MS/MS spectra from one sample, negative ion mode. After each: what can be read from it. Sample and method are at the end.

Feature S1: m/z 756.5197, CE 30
87.009,0.112 = C3H3O3-
187.057,0.134
275.839,0.119
279.233,0.833 = C18H31O2-
281.249,0.464 = C18H33O2-
295.228,0.651 = C18H31O3-
297.244,0.329 = C18H33O3-
688.535,1.000
Annotation: Composition C41H75NO9P-; not identified further. Class: Glycerophospholipids. Confidence 0.91. RT 570 s.

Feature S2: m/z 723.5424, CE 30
116.865,0.086
125.988,0.084
131.085,0.076
281.249,0.094 = C18H33O2-
295.227,0.112 = C18H31O3-
297.243,0.185 = C18H33O3-
361.201,0.076 = C21H29O5-
363.036,0.084
406.854,0.110
439.272,0.192 = C24H39O7-
441.287,1.000 = C24H41O7-
448.458,0.095
459.297,0.742 = C24H43O8-
667.542,0.096
687.534,0.171
723.545,0.226 = precursor
Annotation: Ion C42H75O9-, likely [M-H]- of C42H76O9; structure open. Confidence 0.81. RT 570 s.
Chance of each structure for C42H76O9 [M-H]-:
  CCCCCCCCC=CCCCCCCCC(=O)OCC1OC(OCCCCCCCCC=CCCCCCCCC(=O)O)C(O)C(O)C1O (in silico) 0.07
  CCCCCCCCC=CCCCCCCCC(=O)OCC1OC(OC(C)CCCCCCC=CCCCCCCCC(=O)O)C(O)C(O)C1O (in silico) 0.04
  other 0.89

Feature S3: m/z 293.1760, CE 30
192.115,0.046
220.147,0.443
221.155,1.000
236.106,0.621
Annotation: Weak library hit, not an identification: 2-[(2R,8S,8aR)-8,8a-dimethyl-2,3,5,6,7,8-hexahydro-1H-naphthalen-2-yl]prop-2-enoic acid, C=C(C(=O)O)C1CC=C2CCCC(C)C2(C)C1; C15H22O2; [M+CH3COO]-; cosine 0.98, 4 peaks. Candidate ion formulas, none certain: C17H25O4- 0.88. RT 571 s.

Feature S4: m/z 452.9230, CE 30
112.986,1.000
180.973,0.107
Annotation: Probably not a sample metabolite as such: salt cluster ion, C7H7O14Na6-. Confidence 0.96. RT 571 s.

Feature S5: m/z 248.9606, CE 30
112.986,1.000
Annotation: Likely inorganic or metal-containing ion. Confidence 0.65. RT 571 s.

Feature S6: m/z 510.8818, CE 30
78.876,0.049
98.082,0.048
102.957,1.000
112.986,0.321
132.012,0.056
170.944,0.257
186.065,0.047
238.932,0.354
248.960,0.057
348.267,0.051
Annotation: Likely inorganic or metal-containing ion. Confidence 0.80. RT 572 s.

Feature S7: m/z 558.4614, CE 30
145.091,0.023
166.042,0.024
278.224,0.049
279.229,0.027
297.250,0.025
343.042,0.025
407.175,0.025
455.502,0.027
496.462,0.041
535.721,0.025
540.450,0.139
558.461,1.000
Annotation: Composition C36H61O4-; not identified further. What was isolated is the M+1 isotope of that ion. RT 573 s.

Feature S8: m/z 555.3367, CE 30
80.880,0.023
80.986,0.025
98.124,0.026
223.898,0.028
309.723,0.024
324.912,0.029
325.918,0.031
332.881,0.025
337.934,0.028
339.327,0.406 = C22H43O2-
350.843,0.037
537.432,0.048
539.973,0.027
555.336,1.000 = precursor
Annotation: Ion C30H51O7S-, likely [M-H]- of C30H52O7S; structure open. A better scan would help confirm this. Confidence 0.89. RT 573 s.

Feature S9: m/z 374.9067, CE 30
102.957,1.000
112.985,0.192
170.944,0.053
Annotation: Probably not a sample metabolite as such: salt cluster ion, C5H5O10ClNa5-. Confidence 0.97. RT 573 s.

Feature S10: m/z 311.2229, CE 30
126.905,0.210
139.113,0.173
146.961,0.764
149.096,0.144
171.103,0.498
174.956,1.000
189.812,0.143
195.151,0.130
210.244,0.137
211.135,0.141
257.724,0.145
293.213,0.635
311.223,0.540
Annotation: Best ion formula, uncertain: C18H31O4-. RT 575 s.

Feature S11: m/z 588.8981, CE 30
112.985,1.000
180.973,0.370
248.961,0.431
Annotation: Likely inorganic or metal-containing ion. Confidence 0.80. RT 576 s.

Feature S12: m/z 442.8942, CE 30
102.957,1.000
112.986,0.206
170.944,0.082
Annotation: Likely inorganic or metal-containing ion. Confidence 0.80. RT 577 s.

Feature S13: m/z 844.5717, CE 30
98.876,0.161
118.106,0.172
133.139,0.185
231.152,0.185
277.218,0.312 = C18H29O2-
279.232,0.775 = C18H31O2-
281.249,1.000 = C18H33O2-
295.228,0.778 = C18H31O3-
297.244,0.716 = C18H33O3-
485.563,0.179
504.309,0.195 = C25H47NO7P-
506.361,0.198 = C26H53NO6P-
668.621,0.193
708.564,0.203
Annotation: Probably PC 36:3;O, C44H82NO9P, as [M+HCOO]-. Confidence 0.83. RT 577 s.

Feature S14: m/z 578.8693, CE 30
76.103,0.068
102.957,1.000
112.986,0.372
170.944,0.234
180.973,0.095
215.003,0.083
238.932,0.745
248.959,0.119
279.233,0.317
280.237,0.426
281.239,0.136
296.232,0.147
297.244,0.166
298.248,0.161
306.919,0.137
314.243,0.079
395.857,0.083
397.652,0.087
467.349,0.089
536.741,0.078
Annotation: Probably not a sample metabolite as such: salt cluster ion, C8H8O16ClNa8-. Confidence 0.88. The spectrum may be mixed. RT 577 s.

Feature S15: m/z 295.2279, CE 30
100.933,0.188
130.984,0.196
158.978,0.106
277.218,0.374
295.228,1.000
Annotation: Composition C18H31O3-; not identified further. RT 577 s.

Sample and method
Organism: Helicoverpa armigera
MS platform: Thermo Fusion Tribrid Orbitrap
Study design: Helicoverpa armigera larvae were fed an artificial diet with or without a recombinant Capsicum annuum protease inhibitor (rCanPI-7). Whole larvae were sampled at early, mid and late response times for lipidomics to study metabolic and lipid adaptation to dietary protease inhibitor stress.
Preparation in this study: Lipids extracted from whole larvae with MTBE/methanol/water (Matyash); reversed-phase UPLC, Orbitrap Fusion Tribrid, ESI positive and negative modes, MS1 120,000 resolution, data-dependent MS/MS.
Run details: treatment: artificial diet with rCanPI-7 protease inhibitor; material: whole larvae; medium: artificial diet; method: negative mode; time: late response (48 h)
Title: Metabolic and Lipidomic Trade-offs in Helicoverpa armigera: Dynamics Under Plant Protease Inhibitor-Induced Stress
